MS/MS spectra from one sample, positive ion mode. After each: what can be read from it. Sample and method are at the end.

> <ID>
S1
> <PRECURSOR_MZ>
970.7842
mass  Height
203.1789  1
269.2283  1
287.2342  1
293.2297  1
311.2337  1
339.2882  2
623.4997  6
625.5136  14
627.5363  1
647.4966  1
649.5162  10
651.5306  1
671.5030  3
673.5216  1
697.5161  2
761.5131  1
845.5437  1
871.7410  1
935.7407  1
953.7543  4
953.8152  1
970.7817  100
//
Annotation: Composition C63H104NO6+; not identified further. RT 10.0 min.

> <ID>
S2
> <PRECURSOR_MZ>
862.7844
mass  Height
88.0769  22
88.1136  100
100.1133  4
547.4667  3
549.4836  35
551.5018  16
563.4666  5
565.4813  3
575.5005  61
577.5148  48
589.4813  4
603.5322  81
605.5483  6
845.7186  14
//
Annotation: Composition C54H104NO6+; not identified further. RT 9.8 min.

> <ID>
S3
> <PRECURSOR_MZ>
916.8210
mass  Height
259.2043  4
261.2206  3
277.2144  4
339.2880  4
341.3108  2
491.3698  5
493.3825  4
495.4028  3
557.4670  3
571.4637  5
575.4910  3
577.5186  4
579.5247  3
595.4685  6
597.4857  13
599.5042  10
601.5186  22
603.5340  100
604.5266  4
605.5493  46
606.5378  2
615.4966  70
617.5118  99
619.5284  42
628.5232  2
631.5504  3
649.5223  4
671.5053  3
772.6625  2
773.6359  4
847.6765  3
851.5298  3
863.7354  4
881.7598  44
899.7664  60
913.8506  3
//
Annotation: Ion formula probably C58H108NO6+. RT 9.8 min.

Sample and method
Species: Homo sapiens
Treatment: rest
Material: plasma
Method: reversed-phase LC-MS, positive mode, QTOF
Clinical group: healthy control
Project: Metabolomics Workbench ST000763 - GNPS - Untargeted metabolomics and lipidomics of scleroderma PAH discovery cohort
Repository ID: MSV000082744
